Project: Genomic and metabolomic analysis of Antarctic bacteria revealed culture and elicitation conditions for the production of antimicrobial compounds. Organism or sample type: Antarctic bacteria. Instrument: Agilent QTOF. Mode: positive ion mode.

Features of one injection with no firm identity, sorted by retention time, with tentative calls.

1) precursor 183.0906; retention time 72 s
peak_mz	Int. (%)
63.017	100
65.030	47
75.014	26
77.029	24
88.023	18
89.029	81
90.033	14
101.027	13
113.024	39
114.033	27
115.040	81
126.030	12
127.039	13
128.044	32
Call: Ion formula probably C12H11N2+. A better scan would help confirm this. Some main peaks are unassigned, so the spectrum may be mixed.

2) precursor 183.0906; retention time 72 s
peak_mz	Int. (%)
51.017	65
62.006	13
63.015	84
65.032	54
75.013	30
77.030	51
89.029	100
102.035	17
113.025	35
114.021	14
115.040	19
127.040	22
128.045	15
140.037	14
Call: Ion formula probably C12H11N2+. A better scan would help confirm this. Some main peaks are unassigned, so the spectrum may be mixed.

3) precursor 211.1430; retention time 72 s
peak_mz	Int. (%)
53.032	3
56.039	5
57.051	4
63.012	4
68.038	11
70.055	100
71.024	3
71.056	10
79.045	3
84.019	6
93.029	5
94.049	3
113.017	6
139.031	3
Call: Ion formula probably C11H19N2O2+. A better scan would help confirm this. Some main peaks are unassigned, so the spectrum may be mixed.

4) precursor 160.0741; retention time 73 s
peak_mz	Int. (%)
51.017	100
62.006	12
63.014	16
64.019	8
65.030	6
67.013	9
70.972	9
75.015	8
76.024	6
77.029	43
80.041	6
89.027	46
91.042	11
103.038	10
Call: Ion formula probably C10H10NO+. Some main peaks are unassigned, so the spectrum may be mixed.

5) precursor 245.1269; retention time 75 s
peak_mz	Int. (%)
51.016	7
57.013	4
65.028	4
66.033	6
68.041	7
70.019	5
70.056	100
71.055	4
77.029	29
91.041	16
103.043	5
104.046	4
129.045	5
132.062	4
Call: Ion formula probably C14H17N2O2+. A better scan would help confirm this. Some main peaks are unassigned, so the spectrum may be mixed.

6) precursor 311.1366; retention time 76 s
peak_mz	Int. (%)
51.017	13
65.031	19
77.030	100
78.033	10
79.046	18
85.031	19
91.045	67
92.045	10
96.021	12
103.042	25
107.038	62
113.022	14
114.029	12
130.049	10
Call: Ion formula C18H19N2O3+; adduct and structure open. A better scan would help confirm this. Some main peaks are unassigned, so the spectrum may be mixed.

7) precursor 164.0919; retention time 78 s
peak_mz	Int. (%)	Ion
50.017	4
51.010	4
52.016	9
53.012	10	C2HN2+ (loss of C5H9N3)
53.025	6
54.021	13
55.031	5
65.014	49	C3HN2+ (loss of C4H9N3)
66.022	100
67.029	31	C3H3N2+ (loss of C4H7N3)
79.030	4	C4H3N2+ (loss of C3H7N3)
92.023	19	C4H2N3+ (loss of C3H8N2)
93.030	14
121.046	5
Call: Likely 6-dimethylaminopurine, CN(C)c1ncnc2nc[nH]c12 (C7H9N5, [M+H]+).
Structure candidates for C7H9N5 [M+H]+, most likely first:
- 6-dimethylaminopurine, CN(C)c1ncnc2nc[nH]c12: 88%
- none of these: 12%

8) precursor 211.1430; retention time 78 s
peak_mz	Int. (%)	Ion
56.038	17
67.045	38
70.065	100	C4H8N+ (loss of C7H11NO2)
71.073	17
77.039	26	C6H5+ (loss of C5H14N2O2)
78.042	3
95.072	7
97.047	8
103.057	8
115.053	7	C9H7+ (loss of C2H12N2O2)
130.066	8	C9H8N+ (loss of C2H11NO2)
152.046	2
Call: Ion C11H19N2O2+, likely [M+H]+ of C11H18N2O2; structure open.
Structure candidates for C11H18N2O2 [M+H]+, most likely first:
- Cyclo(proline-leucine), CC(C)CC1NC(=O)C2CCCN2C1=O: 29%
- none of these: 71%

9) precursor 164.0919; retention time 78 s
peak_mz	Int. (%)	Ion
52.018	17	C3H2N+ (loss of C4H8N4)
53.012	12	C2HN2+ (loss of C5H9N3)
54.019	4
55.030	3
55.039	2
65.013	45	C3HN2+ (loss of C4H9N3)
66.021	100
67.029	12	C3H3N2+ (loss of C4H7N3)
76.021	4
77.013	14	C4HN2+ (loss of C3H9N3)
92.022	22
93.031	12
94.035	3
121.050	3
Call: Likely 6-dimethylaminopurine, CN(C)c1ncnc2nc[nH]c12 (C7H9N5, [M+H]+).
Structure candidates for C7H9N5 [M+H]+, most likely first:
- 6-dimethylaminopurine, CN(C)c1ncnc2nc[nH]c12: 86%
- none of these: 14%

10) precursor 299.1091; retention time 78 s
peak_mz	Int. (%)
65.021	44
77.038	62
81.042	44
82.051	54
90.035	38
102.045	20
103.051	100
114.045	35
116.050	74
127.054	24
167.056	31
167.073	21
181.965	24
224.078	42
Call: Losses from the precursor: C2H5NO2 to 224.078. Fragments with one fitting formula: 116.050 C8H6N+. No confident formula. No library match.

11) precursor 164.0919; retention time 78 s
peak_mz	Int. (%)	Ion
51.010	5
53.010	7
53.026	18
54.022	9
65.013	55	C3HN2+ (loss of C4H9N3)
66.023	100
67.028	52	C3H3N2+ (loss of C4H7N3)
68.036	4
79.027	3
91.016	6
93.029	19
94.041	6	C4H4N3+ (loss of C3H6N2)
121.050	9	C5H5N4+ (loss of C2H5N)
123.019	7
Call: Ion formula C7H10N5+; adduct and structure open.

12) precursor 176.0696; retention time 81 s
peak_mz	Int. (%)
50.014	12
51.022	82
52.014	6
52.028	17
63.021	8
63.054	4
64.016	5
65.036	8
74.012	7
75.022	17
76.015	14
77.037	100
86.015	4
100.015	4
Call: Ion formula C10H10NO2+; adduct and structure open. This ion alone may not settle the call. Some main peaks are unassigned, so the spectrum may be mixed.

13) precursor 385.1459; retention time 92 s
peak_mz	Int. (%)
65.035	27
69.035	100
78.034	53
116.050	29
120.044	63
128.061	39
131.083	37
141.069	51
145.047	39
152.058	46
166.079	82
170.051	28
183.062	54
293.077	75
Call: Fragments with one fitting formula: 78.034 C5H4N+, 69.035 C4H5O+. No confident formula. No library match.

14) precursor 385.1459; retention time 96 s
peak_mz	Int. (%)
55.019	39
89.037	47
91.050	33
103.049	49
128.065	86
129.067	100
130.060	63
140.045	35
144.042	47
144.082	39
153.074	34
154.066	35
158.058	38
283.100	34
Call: No confident formula. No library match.

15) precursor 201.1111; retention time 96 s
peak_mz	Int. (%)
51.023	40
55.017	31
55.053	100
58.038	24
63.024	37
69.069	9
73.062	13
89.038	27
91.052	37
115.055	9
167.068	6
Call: Losses from the precursor: C6H10O4 to 55.053. Fragments with one fitting formula: 69.069 C5H9+, 55.053 C4H7+, 55.017 C3H3O+. No confident formula. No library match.

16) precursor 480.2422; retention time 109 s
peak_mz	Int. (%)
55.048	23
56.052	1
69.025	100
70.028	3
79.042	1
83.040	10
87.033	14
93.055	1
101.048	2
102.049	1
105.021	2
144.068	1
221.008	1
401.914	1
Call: Ion formula probably C21H38NO11+. This ion alone may not settle the call. Some main peaks are unassigned, so the spectrum may be mixed.

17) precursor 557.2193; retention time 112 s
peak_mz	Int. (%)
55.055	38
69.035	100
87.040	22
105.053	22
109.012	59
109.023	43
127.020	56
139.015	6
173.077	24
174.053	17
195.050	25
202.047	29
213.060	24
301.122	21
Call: Fragments with one fitting formula: 105.053 C4H9O3+, 55.055 C4H7+. No confident formula. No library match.

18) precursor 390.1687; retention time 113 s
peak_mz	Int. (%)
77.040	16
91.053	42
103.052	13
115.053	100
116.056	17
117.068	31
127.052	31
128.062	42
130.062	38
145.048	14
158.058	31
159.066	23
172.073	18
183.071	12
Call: Ranked ion formulas (unconfirmed): C24H24NO4+, score 0.69. If C24H24NO4+: assigned ions: 159.066 C7H11O4+, 145.048 C6H9O4+, 127.052 C10H7+, 117.068 C9H9+, 115.053 C9H7+, 103.052 C8H7+, 91.053 C7H7+, 77.040 C6H5+. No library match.

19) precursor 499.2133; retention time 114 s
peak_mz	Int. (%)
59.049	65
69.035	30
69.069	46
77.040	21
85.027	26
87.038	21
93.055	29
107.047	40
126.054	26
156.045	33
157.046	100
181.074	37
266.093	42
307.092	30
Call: Fragments with one fitting formula: 69.069 C5H9+, 59.049 C3H7O+. No confident formula. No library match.

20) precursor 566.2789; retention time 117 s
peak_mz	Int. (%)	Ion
55.019	1
55.054	11	C4H7+
56.056	2
69.033	100	C4H5O+
70.036	5
83.048	16	C5H7O+
87.044	13	C4H7O2+
88.045	2
101.057	2
108.048	1
129.067	2
447.942	1
Call: Ion C25H44NO13+, likely [M+NH4]+ of C25H40O13; structure open. Likely class: Carboxylic acids and derivatives.
Structure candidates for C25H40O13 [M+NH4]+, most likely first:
- COC(=O)CC(C)OC(=O)CC(C)OC(=O)CC(C)OC(=O)CC(C)OC(=O)CC(C)OC(=O)CC(C)O (in silico): 20%
- none of these: 80%

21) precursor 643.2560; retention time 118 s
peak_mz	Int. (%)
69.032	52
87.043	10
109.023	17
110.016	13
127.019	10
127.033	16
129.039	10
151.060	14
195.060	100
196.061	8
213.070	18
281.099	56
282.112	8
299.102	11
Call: Fragments with one fitting formula: 87.043 C4H7O2+. No confident formula. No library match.

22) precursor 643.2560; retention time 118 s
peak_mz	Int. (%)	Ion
69.033	31	C4H5O+
109.022	16
127.033	6
133.023	20
169.030	19
195.061	100	C8H12NaO4+
196.059	8
213.068	18
215.069	15
281.094	29
282.095	6
299.116	11
324.050	8
361.150	9	C16H25O9+
Call: Ion formula probably C28H44NaO15+.
Structure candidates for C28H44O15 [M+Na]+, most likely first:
- CC(O)CC(=O)OC(C)CC(=O)OC(C)CC(=O)OC(C)CC(=O)OC(C)CC(=O)OC(C)CC(=O)OC(C)CC(=O)O: 43%
- none of these: 57%

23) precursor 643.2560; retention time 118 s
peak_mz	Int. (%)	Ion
69.030	9	C2H6NaO+
109.023	40
127.038	8	C6H7O3+
129.018	11	C5H5O4+
137.016	6
195.060	100	C8H12NaO4+
213.070	29	C17H9+
281.097	52
282.107	18
299.111	11
324.137	8
339.109	10	C16H19O8+
367.147	6
453.189	5
Call: Ion formula probably C28H44NaO15+.
Structure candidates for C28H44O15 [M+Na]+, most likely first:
- CC(O)CC(=O)OC(C)CC(=O)OC(C)CC(=O)OC(C)CC(=O)OC(C)CC(=O)OC(C)CC(=O)OC(C)CC(=O)O: 43%
- none of these: 57%

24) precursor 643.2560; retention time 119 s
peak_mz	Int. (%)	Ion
69.034	22	C4H5O+
82.996	9	H3O5+
88.044	11
109.013	23	C2H5O5+
109.025	26	C4H6NaO2+
159.064	10
192.070	9
195.064	100	C10H11O4+
196.066	25
213.070	25	C17H9+
281.094	39
282.097	12
367.131	13
385.145	8
Call: Ion formula probably C28H44NaO15+.
Structure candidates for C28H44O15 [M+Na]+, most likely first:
- CC(O)CC(=O)OC(C)CC(=O)OC(C)CC(=O)OC(C)CC(=O)OC(C)CC(=O)OC(C)CC(=O)OC(C)CC(=O)O: 43%
- none of these: 57%

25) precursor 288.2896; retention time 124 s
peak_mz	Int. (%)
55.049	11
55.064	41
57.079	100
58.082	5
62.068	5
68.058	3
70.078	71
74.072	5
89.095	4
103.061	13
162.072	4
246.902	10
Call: Ion formula probably C17H38NO2+. A better scan would help confirm this. Some main peaks are unassigned, so the spectrum may be mixed.

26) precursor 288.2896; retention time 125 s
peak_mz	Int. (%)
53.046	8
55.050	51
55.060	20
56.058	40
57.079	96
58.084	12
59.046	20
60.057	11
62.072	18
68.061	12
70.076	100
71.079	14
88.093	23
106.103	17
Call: Ion formula C17H38NO2+; adduct and structure open. A better scan would help confirm this. Some main peaks are unassigned, so the spectrum may be mixed.

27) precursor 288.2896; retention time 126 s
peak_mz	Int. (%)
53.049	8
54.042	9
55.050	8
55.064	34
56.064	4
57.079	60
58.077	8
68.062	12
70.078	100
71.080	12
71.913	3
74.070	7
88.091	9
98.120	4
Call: Ion formula C17H38NO2+; adduct and structure open. Likely class: Fatty Acyls. A better scan would help confirm this.
Structure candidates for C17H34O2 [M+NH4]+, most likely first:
- Isopropyl myristate, CCCCCCCCCCCCCC(=O)OC(C)C: 29%
- hexyl undecanoate, CCCCCCCCCCC(=O)OCCCCCC: 5%
- Ethyl pentadecanoate, CCCCCCCCCCCCCCC(=O)OCC: 4%
- octyl 7-methyloctanoate, CCCCCCCCOC(=O)CCCCCC(C)C: 4%
- none of these: 58%

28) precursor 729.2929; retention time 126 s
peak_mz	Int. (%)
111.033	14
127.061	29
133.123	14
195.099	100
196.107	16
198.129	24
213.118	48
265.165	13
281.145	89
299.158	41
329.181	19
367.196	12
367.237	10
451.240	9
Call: Fragments with one fitting formula: 133.123 C7H17O2+. No confident formula. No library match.

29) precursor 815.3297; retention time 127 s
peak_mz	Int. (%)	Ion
127.034	3
195.061	86	C8H12NaO4+
196.064	6
213.070	14	C17H9+
214.071	3
281.097	100
282.101	14
283.100	3
299.112	11
300.105	4
367.133	20
368.138	5
453.171	5
454.173	4
Call: Likely CC(O)CC(=O)OC(C)CC(=O)OC(C)CC(=O)OC(C)CC(=O)OC(C)CC(=O)OC(C)CC(=O)OC(C)CC(=O)OC(C)CC(=O)OC(C)CC(=O)O (C36H56O19, [M+Na]+).
Structure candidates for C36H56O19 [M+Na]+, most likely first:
- CC(O)CC(=O)OC(C)CC(=O)OC(C)CC(=O)OC(C)CC(=O)OC(C)CC(=O)OC(C)CC(=O)OC(C)CC(=O)OC(C)CC(=O)OC(C)CC(=O)O: 74%
- none of these: 26%
